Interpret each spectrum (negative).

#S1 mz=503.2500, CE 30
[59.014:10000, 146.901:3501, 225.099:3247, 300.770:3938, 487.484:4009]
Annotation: Best ion formula, uncertain: C24H39O11-. This ion alone may not settle the call. The spectrum may be mixed. tR 302 s.
Assigned peaks: 59.014 = C2H3O2-; 225.099 = C8H17O7-

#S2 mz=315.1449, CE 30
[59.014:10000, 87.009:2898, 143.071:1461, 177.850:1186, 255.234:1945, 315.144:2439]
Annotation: Best ion formula, uncertain: C15H23O7-. A better scan would help confirm this. The spectrum may be mixed. tR 303 s.
Assigned peaks: 59.014 = C2H3O2-; 87.009 = C3H3O3-; 143.071 = C7H11O3-; 315.144 = precursor

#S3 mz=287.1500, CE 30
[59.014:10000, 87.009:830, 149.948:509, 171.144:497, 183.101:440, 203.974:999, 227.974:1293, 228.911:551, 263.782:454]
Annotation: Best ion formula, uncertain: C14H23O6-. The spectrum may be mixed. tR 303 s.
Assigned peaks: 59.014 = C2H3O2-; 87.009 = C3H3O3-

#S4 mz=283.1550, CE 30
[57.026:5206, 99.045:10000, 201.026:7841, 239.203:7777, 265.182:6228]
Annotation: The ion is C15H23O5-. A better scan would help confirm this. The spectrum may be mixed. tR 303 s.

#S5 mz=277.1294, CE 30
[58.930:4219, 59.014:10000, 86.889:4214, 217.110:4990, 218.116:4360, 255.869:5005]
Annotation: The ion is C12H21O7-. A better scan would help confirm this. tR 304 s.

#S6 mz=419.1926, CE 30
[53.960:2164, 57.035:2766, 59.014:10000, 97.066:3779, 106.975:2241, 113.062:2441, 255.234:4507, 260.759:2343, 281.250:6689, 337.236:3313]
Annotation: Best ion formula, uncertain: C19H31O10-. A better scan would help confirm this. The spectrum may be mixed. tR 301 s.
Assigned peaks: 57.035 = C3H5O-; 59.014 = C2H3O2-; 97.066 = C6H9O-; 113.062 = C6H9O2-

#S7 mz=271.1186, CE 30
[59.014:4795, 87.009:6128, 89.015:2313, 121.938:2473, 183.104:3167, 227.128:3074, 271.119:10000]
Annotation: The ion is C13H19O6-. A better scan would help confirm this. tR 303 s.

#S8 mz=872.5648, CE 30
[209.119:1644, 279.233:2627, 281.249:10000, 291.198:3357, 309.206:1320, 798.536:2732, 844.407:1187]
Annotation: Best ion formula, uncertain: C46H83NO12P-. tR 301 s.
Assigned peaks: 279.233 = C18H31O2-; 281.249 = C18H33O2-

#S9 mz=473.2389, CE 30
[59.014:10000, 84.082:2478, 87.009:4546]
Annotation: Best ion formula, uncertain: C23H37O10-. A better scan would help confirm this. The spectrum may be mixed. tR 301 s.
Assigned peaks: 59.014 = C2H3O2-; 87.009 = C3H3O3-

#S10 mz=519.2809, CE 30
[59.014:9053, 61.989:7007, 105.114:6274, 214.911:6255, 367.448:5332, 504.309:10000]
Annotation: Best ion formula, uncertain: C25H43O11-. This ion alone may not settle the call. Much of the strong signal is not assigned to this ion. The spectrum may be mixed. tR 304 s.

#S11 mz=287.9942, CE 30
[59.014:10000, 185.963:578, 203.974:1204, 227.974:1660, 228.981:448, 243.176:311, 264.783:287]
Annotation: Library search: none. Candidate ion formulas, none certain: C6H11NO8PS- 0.30. Precursor loses C2H4O2 to 227.974. tR 301 s.

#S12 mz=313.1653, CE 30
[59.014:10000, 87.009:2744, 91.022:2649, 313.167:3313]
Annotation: Best ion formula, uncertain: C16H25O6-. A better scan would help confirm this. The spectrum may be mixed. tR 302 s.
Assigned peaks: 59.014 = C2H3O2-; 87.009 = C3H3O3-; 313.167 = precursor

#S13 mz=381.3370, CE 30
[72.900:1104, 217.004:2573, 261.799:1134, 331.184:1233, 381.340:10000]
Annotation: Best ion formula, uncertain: C24H45O3-. A better scan would help confirm this. tR 301 s.

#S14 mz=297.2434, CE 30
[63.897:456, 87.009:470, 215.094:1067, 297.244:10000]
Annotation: The ion is C18H33O3-. A better scan would help confirm this. tR 303 s.

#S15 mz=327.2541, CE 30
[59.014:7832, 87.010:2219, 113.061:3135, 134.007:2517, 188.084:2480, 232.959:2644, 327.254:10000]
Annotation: The ion is C19H35O4-. A better scan would help confirm this. The spectrum may be mixed. tR 303 s.
Assigned peaks: 59.014 = C2H3O2-; 87.010 = C3H3O3-; 113.061 = C6H9O2-; 327.254 = precursor

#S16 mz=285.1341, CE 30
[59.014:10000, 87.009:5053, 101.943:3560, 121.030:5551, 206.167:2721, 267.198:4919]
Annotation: Best ion formula, uncertain: C14H21O6-. The spectrum may be mixed. tR 302 s.
Assigned peaks: 59.014 = C2H3O2-; 87.009 = C3H3O3-; 121.030 = C7H5O2-

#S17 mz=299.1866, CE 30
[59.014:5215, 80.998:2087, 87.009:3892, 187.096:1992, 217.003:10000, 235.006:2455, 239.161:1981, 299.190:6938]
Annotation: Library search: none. Formula: undetermined. The spectrum may be mixed. tR 302 s.

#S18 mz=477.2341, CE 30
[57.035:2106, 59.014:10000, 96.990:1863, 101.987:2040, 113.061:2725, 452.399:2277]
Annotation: Best ion formula, uncertain: C22H37O11-. A better scan would help confirm this. The spectrum may be mixed. tR 303 s.
Assigned peaks: 57.035 = C3H5O-; 59.014 = C2H3O2-; 113.061 = C6H9O2-

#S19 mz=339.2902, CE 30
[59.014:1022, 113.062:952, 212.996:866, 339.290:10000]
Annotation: Best ion formula, uncertain: C21H39O3-. A better scan would help confirm this. The spectrum may be mixed. tR 301 s.
Assigned peaks: 59.014 = C2H3O2-; 113.062 = C6H9O2-; 339.290 = precursor

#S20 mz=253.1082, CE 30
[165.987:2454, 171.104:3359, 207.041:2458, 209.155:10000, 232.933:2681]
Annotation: Best ion formula, uncertain: C13H17O5-. This ion alone may not settle the call. The spectrum may be mixed. tR 303 s.

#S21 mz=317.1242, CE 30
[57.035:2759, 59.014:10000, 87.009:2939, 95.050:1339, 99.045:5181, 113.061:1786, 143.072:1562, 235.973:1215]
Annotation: Best ion formula, uncertain: C14H21O8-. The spectrum may be mixed. tR 300 s.
Assigned peaks: 57.035 = C3H5O-; 59.014 = C2H3O2-; 87.009 = C3H3O3-; 95.050 = C6H7O-; 99.045 = C5H7O2-; 113.061 = C6H9O2-; 143.072 = C7H11O3-

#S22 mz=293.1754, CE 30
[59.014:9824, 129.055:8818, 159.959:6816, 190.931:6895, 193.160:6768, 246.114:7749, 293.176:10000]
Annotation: Best ion formula, uncertain: C17H25O4-. tR 302 s.
Assigned peaks: 59.014 = C2H3O2-; 129.055 = C6H9O3-; 193.160 = C13H21O-; 293.176 = precursor

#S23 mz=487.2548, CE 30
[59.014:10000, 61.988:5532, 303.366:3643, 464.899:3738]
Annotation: Best ion formula, uncertain: C24H39O10-. A better scan would help confirm this. Much of the strong signal is not assigned to this ion. The spectrum may be mixed. tR 304 s.

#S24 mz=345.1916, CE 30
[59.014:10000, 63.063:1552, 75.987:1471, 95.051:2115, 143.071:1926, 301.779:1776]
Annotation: Best ion formula, uncertain: C17H29O7-. The spectrum may be mixed. tR 302 s.
Assigned peaks: 59.014 = C2H3O2-; 95.051 = C6H7O-; 143.071 = C7H11O3-

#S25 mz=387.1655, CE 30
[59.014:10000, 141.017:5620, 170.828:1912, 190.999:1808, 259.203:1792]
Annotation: Best ion formula, uncertain: C18H27O9-. The spectrum may be mixed. tR 302 s.
Assigned peaks: 59.014 = C2H3O2-

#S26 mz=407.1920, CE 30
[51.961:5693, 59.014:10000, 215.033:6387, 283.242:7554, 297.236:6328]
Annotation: Best ion formula, uncertain: C18H31O10-. A better scan would help confirm this. Much of the strong signal is not assigned to this ion. tR 303 s.

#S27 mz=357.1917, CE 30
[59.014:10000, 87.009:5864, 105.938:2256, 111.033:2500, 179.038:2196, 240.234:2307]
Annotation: Best ion formula, uncertain: C18H29O7-. The spectrum may be mixed. tR 301 s.
Assigned peaks: 59.014 = C2H3O2-; 87.009 = C3H3O3-

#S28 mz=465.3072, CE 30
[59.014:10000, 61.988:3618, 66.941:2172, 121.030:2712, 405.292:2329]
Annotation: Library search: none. Candidate ion formulas, none certain: C24H41N4O5- 0.13. tR 304 s.

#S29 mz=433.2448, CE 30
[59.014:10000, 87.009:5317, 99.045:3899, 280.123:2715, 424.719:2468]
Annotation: Best ion formula, uncertain: C21H37O9-. A better scan would help confirm this. The spectrum may be mixed. tR 301 s.
Assigned peaks: 59.014 = C2H3O2-; 87.009 = C3H3O3-; 99.045 = C5H7O2-

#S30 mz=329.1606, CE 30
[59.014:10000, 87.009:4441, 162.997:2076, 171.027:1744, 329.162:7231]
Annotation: Best ion formula, uncertain: C16H25O7-. The spectrum may be mixed. tR 301 s.
Assigned peaks: 59.014 = C2H3O2-; 87.009 = C3H3O3-; 329.162 = precursor

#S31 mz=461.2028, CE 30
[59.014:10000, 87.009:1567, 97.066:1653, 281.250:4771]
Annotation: Best ion formula, uncertain: C21H33O11-. The spectrum may be mixed. tR 304 s.
Assigned peaks: 59.014 = C2H3O2-; 87.009 = C3H3O3-; 97.066 = C6H9O-

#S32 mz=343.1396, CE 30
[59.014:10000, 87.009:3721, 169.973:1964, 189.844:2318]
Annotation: Best ion formula, uncertain: C16H23O8-. The spectrum may be mixed. tR 303 s.
Assigned peaks: 59.014 = C2H3O2-; 87.009 = C3H3O3-

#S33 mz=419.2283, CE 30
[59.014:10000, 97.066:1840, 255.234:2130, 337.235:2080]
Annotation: The ion is C20H35O9-. A better scan would help confirm this. The spectrum may be mixed. tR 303 s.
Assigned peaks: 59.014 = C2H3O2-; 97.066 = C6H9O-

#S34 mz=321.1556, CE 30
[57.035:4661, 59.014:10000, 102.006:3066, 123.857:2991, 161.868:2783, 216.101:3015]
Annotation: The ion is C14H25O8-. A better scan would help confirm this. tR 304 s.
Assigned peaks: 57.035 = C3H5O-; 59.014 = C2H3O2-

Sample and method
Organism: Caenorhabditis elegans
Mass spectrometer: Thermo Orbitrap ID-X Tribrid
Preparation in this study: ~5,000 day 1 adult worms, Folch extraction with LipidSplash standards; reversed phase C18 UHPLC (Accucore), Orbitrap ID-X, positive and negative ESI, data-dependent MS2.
Material: whole worms (day 1 adults)
Medium: NGM plates with OP50, 51 mM NaCl
Genotype: osm-8(dr170) mutant
Method: negative mode lipidomics, C18
Time: day 1 adult
Project: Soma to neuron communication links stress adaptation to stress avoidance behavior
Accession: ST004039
